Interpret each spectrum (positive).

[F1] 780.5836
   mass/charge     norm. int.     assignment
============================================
      184.0165          0.031
      361.2468          0.212   C19H38O4P+
      389.3017          0.154    C25H41O3+
      392.2865          0.401
      393.2606          0.036
      420.3336          1.000
      639.6091          0.147
      721.5296          0.041
      762.6212          0.185
Best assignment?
Ion formula probably C45H83NO7P+. Likely class: Glycerophospholipids. tR 54.6 min.

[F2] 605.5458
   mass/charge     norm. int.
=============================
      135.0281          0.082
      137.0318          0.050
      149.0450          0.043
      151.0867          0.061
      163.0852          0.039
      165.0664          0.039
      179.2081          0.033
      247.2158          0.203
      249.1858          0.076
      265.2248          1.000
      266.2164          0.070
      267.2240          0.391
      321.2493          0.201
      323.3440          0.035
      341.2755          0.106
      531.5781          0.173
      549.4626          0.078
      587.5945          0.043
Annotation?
The ion is C39H73O4+. A better scan would help confirm this. tR 52.7 min.

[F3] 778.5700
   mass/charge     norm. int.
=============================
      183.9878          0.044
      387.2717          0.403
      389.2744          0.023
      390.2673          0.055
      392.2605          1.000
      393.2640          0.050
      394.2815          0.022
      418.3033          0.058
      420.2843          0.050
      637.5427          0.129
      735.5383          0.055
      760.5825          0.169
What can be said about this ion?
Ion formula probably C45H81NO7P+. tR 52.9 min.

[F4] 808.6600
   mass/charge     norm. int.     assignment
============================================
      184.0155          0.149
      262.2206          0.028
      384.4132          0.023
      390.2802          0.031
      420.3220          0.037
      421.3367          0.059
      422.3568          0.037
      446.3625          0.029
      616.6630          0.065
      625.5783          0.032
      628.6492          1.000
      629.5473          0.024
      630.6556          0.102
      646.6447          0.438 C43H84NO2+ loss of C5H6O6
      667.6420          0.521
      749.5760          0.149
      750.6061          0.044
      790.6352          0.046
Annotation?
Probably HexCer 42:3;O2, C48H89NO8, as [M+H]+. A better scan would help confirm this. tR 54.4 min.

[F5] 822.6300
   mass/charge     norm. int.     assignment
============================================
      184.0138          1.000    C7H7NO3P+
      184.9689          0.038
      526.3258          0.035
      549.5768          0.024
      551.6057          0.027
      554.4551          0.025
      637.6373          0.025
      639.5690          0.026
      681.6133          0.635 C46H81O3+ loss of C2H8NO4P
      762.6649          0.032
      763.5933          0.333 C46H84O6P+ loss of C2H5NO
      764.5939          0.079
Annotation?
C48H89NO7P+; most likely C48H88NO7P as [M+H]+. No structure assigned. A better scan would help confirm this. tR 53.7 min.

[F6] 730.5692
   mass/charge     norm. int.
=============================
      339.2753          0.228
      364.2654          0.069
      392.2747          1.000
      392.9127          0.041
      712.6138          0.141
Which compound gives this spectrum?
The ion is C41H81NO7P+. tR 53.8 min.

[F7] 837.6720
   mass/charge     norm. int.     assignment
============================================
      146.9805          0.219   C2H5NaO4P+
      184.0719          0.391
      185.0756          0.036
      632.6292          0.064
      653.5957          0.032
      654.6105          1.000 C42H81NNaO2+ loss of C5H14NO4P
      778.6017          0.372 C44H86NNaO6P+ loss of C3H9N
      837.6760          0.024 C47H95N2NaO6P+ (precursor)
Which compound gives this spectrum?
Probably SM 42:1;O2, C47H95N2O6P, as [M+Na]+. tR 55.1 min.

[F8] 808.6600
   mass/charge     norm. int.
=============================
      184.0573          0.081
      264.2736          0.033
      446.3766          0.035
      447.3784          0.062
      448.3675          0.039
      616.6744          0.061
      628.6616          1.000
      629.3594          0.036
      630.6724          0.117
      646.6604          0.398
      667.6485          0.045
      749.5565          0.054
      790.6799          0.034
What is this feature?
The ion is C48H90NO8+. A better scan would help confirm this. tR 53.3 min.

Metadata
Species: Homo sapiens
Acquired on: LTQ Orbitrap Velos
Preparation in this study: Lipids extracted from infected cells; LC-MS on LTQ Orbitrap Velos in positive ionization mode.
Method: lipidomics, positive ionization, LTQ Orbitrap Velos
Time: 60 h post-infection
Treatment: mock infection
Material: cells
Dose: MOI 5
Strain: 2B4
Dataset: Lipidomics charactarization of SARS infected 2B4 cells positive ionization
